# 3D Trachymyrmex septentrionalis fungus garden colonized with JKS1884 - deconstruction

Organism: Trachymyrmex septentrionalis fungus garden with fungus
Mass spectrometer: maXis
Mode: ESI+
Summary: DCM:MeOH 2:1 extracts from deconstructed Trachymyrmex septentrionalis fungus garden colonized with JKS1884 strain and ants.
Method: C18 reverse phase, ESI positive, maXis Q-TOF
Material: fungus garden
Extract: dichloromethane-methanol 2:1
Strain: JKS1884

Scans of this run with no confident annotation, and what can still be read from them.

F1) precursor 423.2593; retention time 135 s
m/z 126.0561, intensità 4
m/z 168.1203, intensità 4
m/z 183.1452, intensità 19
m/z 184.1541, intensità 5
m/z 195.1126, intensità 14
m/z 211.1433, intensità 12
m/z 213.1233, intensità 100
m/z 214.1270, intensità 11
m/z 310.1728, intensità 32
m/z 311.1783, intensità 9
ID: C21H35N4O5+; most likely C21H34N4O5 as [M+H]+. No structure assigned. Class: Polypeptides. This scan alone may not settle the call.
Structure candidates for C21H34N4O5 [M+H]+, most likely first: CC(C)CC(N)C(=O)N1CCCC1C(=O)N1CCCC1C(=O)N1CCCC1C(=O)O (in silico), p=0.11 | CCC(C)C(N)C(=O)N1CCCC1C(=O)N1CCCC1C(=O)N1CCCC1C(=O)O (in silico), p=0.08 | none of these, p=0.81
Peak assignments: 213.1233 C10H17N2O3+ | 211.1433 C11H19N2O2+ | 195.1126 C10H15N2O2+ | 126.0561 C6H8NO2+

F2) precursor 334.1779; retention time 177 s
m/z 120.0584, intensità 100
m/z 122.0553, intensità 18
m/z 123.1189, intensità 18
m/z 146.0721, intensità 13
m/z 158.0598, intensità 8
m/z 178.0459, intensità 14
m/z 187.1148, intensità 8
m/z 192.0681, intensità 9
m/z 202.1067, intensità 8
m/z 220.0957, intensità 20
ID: No formula scored well. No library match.

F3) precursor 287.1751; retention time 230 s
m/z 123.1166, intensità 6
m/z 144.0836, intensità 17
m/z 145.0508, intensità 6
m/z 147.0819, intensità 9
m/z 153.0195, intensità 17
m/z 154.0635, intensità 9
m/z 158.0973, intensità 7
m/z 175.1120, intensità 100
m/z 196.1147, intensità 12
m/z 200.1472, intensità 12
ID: C17H23N2O2+; most likely C17H22N2O2 as [M+H]+. No structure assigned.
Peak assignments: 175.1120 C12H15O+ | 158.0973 C11H12N+ | 123.1166 C9H15+

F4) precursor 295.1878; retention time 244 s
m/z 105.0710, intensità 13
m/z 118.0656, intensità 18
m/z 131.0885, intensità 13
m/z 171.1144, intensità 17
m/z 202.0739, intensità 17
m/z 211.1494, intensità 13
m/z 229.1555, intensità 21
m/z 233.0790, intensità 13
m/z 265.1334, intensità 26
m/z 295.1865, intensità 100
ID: No formula scored well. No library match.

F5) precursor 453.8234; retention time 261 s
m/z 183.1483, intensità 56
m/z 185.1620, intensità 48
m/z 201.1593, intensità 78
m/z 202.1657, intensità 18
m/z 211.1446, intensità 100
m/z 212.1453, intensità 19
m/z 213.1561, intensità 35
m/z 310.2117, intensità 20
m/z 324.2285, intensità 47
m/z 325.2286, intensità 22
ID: No formula scored well. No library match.

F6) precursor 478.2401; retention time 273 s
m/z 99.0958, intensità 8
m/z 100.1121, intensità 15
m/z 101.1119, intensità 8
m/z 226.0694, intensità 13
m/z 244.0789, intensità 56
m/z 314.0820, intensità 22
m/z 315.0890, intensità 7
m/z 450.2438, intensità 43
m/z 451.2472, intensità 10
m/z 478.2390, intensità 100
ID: Tentative composition C23H37NNaO8+.

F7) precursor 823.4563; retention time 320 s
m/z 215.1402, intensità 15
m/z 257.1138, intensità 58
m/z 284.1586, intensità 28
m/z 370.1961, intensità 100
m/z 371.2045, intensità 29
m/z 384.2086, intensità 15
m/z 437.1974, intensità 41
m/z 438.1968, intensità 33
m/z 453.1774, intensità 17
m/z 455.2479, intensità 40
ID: No formula scored well. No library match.

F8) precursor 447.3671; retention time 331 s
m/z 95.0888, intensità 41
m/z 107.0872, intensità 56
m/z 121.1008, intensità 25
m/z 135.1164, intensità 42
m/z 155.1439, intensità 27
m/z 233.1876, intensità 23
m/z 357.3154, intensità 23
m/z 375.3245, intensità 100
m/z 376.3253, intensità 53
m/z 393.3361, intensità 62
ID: Tentative composition C25H51O6+.

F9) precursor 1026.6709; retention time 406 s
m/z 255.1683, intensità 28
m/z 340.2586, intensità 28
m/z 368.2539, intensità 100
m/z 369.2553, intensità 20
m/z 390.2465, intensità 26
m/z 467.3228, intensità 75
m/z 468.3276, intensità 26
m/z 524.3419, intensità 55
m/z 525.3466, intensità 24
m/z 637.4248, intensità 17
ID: No formula scored well. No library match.

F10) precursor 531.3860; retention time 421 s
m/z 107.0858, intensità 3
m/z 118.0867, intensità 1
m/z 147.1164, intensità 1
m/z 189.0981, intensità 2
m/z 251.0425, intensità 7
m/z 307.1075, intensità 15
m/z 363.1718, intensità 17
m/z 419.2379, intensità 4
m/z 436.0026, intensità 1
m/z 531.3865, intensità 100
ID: Fragments with one fitting formula: 147.1164 C11H15+, 118.0867 C5H12NO2+, 107.0858 C8H11+. No formula scored well. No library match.

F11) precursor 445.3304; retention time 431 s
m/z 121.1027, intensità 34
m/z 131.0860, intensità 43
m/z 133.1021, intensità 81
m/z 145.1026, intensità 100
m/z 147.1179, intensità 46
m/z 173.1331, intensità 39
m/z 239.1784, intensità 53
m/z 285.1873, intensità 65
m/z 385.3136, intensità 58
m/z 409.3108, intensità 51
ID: The ion is C28H45O4+.

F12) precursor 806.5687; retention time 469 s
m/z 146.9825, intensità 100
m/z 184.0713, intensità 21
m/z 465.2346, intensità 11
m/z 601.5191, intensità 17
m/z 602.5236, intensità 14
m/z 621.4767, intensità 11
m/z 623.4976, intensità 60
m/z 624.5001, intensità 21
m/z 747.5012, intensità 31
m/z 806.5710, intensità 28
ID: Tentative composition C46H81NO8P+.

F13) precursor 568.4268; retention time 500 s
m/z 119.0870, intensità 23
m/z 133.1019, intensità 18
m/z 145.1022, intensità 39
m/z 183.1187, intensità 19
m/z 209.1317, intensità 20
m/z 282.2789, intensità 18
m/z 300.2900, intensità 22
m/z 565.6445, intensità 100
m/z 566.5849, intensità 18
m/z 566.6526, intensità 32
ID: Fragments with one fitting formula: 145.1022 C11H13+, 133.1019 C10H13+. No formula scored well. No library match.

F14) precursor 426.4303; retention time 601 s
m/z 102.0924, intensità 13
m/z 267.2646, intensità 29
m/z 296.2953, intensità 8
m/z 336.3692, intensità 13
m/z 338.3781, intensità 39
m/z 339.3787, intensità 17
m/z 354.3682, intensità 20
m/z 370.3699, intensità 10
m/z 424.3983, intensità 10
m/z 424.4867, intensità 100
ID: Tentative composition C27H56NO2+. Some main peaks are unassigned, so the spectrum may be mixed.
